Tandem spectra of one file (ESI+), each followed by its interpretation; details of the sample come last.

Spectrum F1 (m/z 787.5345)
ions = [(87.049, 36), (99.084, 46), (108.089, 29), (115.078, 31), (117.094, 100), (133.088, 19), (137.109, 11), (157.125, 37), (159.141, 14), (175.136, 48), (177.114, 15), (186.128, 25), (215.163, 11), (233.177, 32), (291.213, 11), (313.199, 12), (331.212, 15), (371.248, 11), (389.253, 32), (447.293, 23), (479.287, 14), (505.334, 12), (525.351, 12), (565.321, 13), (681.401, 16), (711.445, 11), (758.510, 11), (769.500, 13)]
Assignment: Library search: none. No formula scored well. By mass alone: 157.125 C9H17O2+, 137.109 C8H13N2+. RT 8.5 min.

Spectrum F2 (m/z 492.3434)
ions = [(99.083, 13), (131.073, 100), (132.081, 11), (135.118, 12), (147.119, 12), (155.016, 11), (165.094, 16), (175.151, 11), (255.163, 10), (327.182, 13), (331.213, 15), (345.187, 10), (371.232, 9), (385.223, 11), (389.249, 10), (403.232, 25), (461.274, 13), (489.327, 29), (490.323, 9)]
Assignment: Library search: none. No formula scored well. By mass alone: 147.119 C11H15+, 135.118 C10H15+. RT 7.4 min.

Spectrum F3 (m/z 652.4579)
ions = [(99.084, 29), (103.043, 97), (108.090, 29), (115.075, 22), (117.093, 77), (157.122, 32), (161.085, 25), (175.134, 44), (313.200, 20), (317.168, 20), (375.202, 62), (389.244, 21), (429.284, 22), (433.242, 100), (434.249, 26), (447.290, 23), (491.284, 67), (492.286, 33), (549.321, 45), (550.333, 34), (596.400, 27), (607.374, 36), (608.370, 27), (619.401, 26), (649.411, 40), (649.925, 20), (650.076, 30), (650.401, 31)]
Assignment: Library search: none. No formula scored well. By mass alone: 117.093 C6H13O2+. RT 8.3 min.

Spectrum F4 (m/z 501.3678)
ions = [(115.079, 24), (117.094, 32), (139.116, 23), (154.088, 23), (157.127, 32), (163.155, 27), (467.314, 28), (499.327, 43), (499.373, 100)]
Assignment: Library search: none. No formula scored well. By mass alone: 163.155 C6H19N4O+, 154.088 C8H12NO2+. RT 7.5 min.

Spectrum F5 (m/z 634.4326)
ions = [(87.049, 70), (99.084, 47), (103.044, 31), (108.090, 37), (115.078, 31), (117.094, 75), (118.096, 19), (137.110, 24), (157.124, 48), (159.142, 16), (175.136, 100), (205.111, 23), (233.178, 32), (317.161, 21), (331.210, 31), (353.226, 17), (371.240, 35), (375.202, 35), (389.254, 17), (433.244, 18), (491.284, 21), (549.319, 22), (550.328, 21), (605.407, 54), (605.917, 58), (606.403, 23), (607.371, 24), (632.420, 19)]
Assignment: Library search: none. No formula scored well. Mass differences fit C2H4 to 606.403. By mass alone: 137.110 C8H13N2+. RT 8.0 min.

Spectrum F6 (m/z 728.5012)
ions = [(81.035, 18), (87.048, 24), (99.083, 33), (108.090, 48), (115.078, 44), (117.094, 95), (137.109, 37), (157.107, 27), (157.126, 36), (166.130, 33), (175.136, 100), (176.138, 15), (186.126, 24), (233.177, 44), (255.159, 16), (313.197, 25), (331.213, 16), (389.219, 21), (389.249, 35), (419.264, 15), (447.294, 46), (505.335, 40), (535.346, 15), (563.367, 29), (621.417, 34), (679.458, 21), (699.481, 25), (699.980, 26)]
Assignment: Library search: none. No formula scored well. By mass alone: 137.109 C8H13N2+, 115.078 C6H11O2+, 81.035 C5H5O+. RT 8.9 min.

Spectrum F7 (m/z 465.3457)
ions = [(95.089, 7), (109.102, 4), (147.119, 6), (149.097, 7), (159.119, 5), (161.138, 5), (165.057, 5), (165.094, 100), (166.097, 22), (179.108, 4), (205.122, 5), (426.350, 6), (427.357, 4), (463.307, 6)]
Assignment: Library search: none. Tentative formulas, best first: C23H50N2O5P+ (68% of fragment height). By mass alone: 147.119 C11H15+. RT 7.4 min.

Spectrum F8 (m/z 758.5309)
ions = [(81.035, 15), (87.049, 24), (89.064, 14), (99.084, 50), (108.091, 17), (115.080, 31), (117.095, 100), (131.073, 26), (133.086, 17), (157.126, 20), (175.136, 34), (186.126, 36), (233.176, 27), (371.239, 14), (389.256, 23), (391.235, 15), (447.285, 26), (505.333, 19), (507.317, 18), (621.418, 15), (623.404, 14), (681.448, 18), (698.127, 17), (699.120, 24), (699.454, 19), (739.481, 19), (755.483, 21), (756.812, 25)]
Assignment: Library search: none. No formula scored well. Mass differences fit C3H9N to 699.454. By mass alone: 81.035 C5H5O+. RT 8.7 min.

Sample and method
Source: Mus musculus
Instrument: impact
Study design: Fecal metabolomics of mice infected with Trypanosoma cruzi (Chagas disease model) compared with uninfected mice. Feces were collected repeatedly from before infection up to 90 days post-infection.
Extract: 50% methanol
Material: feces
Method: LC-MS C18 positive ESI, maXis Impact
Health: healthy
Treatment: uninfected control
Latitude and longitude as deposited: 32.84 N, 117.26 W
Infection phase: post
Time: day 14 post-infection
